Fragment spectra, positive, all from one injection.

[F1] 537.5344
(537.533;6) [C34H69N2O2+ (precursor)]
(299.305;25) [C18H39N2O+]
(283.282;6)
(282.278;100) [C18H36NO+]
(281.295;35) [C18H37N2+]
(89.060;5)
Interpretation: Tentatively N-[2-(hexadecanoylamino)ethyl]hexadecanamide, CCCCCCCCCCCCCCCC(=O)NCCNC(=O)CCCCCCCCCCCCCCC or a related isomer (C34H68N2O2, [M+H]+). Class: Fatty Acyls. RT = 5.9 min.
Chance of each structure for C34H68N2O2 [M+H]+: N-[2-(hexadecanoylamino)ethyl]hexadecanamide, CCCCCCCCCCCCCCCC(=O)NCCNC(=O)CCCCCCCCCCCCCCC: 0.68; not listed: 0.32

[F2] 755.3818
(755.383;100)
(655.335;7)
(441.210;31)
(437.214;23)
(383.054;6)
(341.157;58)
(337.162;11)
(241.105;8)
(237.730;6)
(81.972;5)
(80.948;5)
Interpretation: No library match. Formula candidates: C36H60NaO15+ 0.24. RT = 5.7 min

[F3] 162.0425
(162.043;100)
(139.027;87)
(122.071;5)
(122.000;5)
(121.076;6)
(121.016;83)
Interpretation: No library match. No formula scored well. RT = 5.9 min

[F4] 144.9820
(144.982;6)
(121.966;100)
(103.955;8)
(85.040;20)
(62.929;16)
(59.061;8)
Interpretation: Reads as inorganic or metal-containing ion. This scan alone may not settle the call. RT = 5.8 min

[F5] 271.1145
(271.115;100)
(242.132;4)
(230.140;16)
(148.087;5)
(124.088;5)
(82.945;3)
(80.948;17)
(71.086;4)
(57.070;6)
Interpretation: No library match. No formula scored well. Fragments with one fitting formula: 71.086 C5H11+, 57.070 C4H9+. RT = 5.7 min

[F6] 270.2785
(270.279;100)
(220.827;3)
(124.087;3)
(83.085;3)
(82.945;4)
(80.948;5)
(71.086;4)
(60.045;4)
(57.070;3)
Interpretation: Best ion formula, uncertain: C17H36NO+. RT = 5.9 min

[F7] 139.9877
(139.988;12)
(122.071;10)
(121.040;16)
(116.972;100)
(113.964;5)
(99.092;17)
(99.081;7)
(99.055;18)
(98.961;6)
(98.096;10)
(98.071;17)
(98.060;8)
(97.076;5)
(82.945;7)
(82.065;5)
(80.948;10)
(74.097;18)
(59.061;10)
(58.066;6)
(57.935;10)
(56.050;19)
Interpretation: Probably not a sample metabolite as such: nickel adduct ion, NiC4H6N2+. RT = 5.9 min

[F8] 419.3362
(365.304;100) [C23H41O3+ (loss of 3 H2O)]
(348.298;18)
(347.294;100) [C23H39O2+ (loss of H8O4)]
(329.283;18) [C23H37O+ (loss of H10O5)]
(217.143;18) [C11H21O4+]
(163.148;16) [C12H19+]
(153.127;14) [C10H17O+]
(149.133;23) [C11H17+]
(147.117;15) [C11H15+]
(135.117;41) [C10H15+]
(127.112;27) [C8H15O+]
(123.117;22) [C9H15+]
(121.101;51) [C9H13+]
(119.086;15) [C9H11+]
(109.101;42) [C8H13+]
(107.085;39) [C8H11+]
(97.101;18) [C7H13+]
(97.065;14) [C6H9O+]
(95.086;75) [C7H11+]
(93.070;39) [C7H9+]
(83.086;20) [C6H11+]
(81.070;68) [C6H9+]
(80.948;14)
(79.054;13) [C6H7+]
(71.086;28) [C5H11+]
(69.070;27) [C5H9+]
(67.055;37) [C5H7+]
(57.070;52) [C4H9+]
Interpretation: Best ion formula, uncertain: C23H47O6+. Another ion of the same compound would help confirm this. RT = 5.7 min

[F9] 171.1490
(171.149;81) [C9H19N2O+ (precursor)]
(130.061;100)
(112.076;4) [C6H10NO+ (loss of C3H9N)]
(111.092;5) [C6H11N2+ (loss of C3H8O)]
(100.112;32) [C6H14N+ (loss of C3H5NO)]
(89.071;75) [C3H9N2O+ (loss of C6H10)]
(83.086;14) [C6H11+ (loss of C3H8N2O)]
(72.045;56) [C3H6NO+ (loss of C6H13N)]
(59.061;5) [C2H7N2+ (loss of C7H12O)]
(55.055;5) [C4H7+ (loss of C5H12N2O)]
Interpretation: Likely formula C9H18N2O ([M+H]+, ion C9H19N2O+). RT = 5.8 min.
Chance of each structure for C9H18N2O [M+H]+: 3-amino-N-cyclohexylpropanamide, NCCC(=O)NC1CCCCC1: 0.21; 3-amino-N-(1-methylcyclopentyl)propanamide, CC1(NC(=O)CCN)CCCC1: 0.05; 2-amino-N-cyclohexylpropanamide, CC(N)C(=O)NC1CCCCC1: 0.03; 3-Cyclohexyl-1,1-dimethylurea, CN(C)C(=O)NC1CCCCC1: 0.03; not listed: 0.68

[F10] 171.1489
(171.149;82) [C9H19N2O+ (precursor)]
(130.061;100)
(112.075;5) [C6H10NO+ (loss of C3H9N)]
(100.112;35) [C6H14N+ (loss of C3H5NO)]
(89.071;68) [C3H9N2O+ (loss of C6H10)]
(83.086;13) [C6H11+ (loss of C3H8N2O)]
(72.045;43) [C3H6NO+ (loss of C6H13N)]
(55.055;4) [C4H7+ (loss of C5H12N2O)]
Interpretation: Likely formula C9H18N2O ([M+H]+, ion C9H19N2O+). RT = 6.0 min

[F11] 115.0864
(115.087;12) [C5H11N2O+ (precursor)]
(74.097;6)
(74.060;15) [C3H8NO+ (loss of C2H3N)]
(73.076;100) [C3H9N2+ (loss of C2H2O)]
(72.081;29) [C4H10N+ (loss of HNCO)]
(70.065;15) [C4H8N+ (loss of CH3NO)]
(67.029;6) [C3H3N2+ (loss of C2H8O)]
(60.045;9) [C2H6NO+ (loss of C3H5N)]
(59.061;37) [C2H7N2+ (loss of C3H4O)]
(56.050;27) [C3H6N+ (loss of C2H5NO)]
(55.055;5) [C4H7+ (loss of CH4N2O)]
Interpretation: Likely formula C5H10N2O ([M+H]+, ion C5H11N2O+). RT = 5.7 min.
Chance of each structure for C5H10N2O [M+H]+: N-(1-aminopropylidene)acetamide, CCC(N)=NC(C)=O: 0.12; N-ethanimidoyl-N-methylacetamide, CC(=N)N(C)C(C)=O: 0.05; not listed: 0.83

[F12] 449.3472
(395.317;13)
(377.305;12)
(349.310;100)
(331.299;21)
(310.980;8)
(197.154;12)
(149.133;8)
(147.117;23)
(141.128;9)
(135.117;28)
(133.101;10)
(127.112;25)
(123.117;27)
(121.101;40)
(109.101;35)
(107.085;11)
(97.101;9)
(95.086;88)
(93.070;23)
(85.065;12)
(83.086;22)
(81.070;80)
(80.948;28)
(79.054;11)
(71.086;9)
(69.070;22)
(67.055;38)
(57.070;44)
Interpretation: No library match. Formula candidates: C24H49O7+ 0.67. The first would be C24H48O7 as [M+H]+. Under C24H49O7+: peaks explained: 395.317 C24H43O4+, 377.305 C24H41O3+, 349.310 C23H41O2+, 331.299 C23H39O+, 197.154 C12H21O2+, 149.133 C11H17+, 147.117 C11H15+, 141.128 C9H17O+, 135.117 C10H15+, 133.101 C10H13+, 127.112 C8H15O+, 123.117 C9H15+, 121.101 C9H13+, 109.101 C8H13+, 107.085 C8H11+, 97.101 C7H13+, 95.086 C7H11+, 93.070 C7H9+, 85.065 C5H9O+, 83.086 C6H11+, 81.070 C6H9+, 79.054 C6H7+, 71.086 C5H11+, 69.070 C5H9+, 67.055 C5H7+, 57.070 C4H9+. Mass differences fit 3 H2O to 395.317. RT = 5.8 min

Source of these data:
Source given for the study: environmental samples
Acquired on: Q Exactive
Study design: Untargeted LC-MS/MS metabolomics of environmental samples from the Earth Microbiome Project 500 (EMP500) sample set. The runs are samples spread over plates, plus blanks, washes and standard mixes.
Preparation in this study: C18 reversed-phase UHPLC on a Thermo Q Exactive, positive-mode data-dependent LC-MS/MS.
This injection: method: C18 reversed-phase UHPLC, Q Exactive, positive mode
Title: EMP 500 Metabolomics
Keywords: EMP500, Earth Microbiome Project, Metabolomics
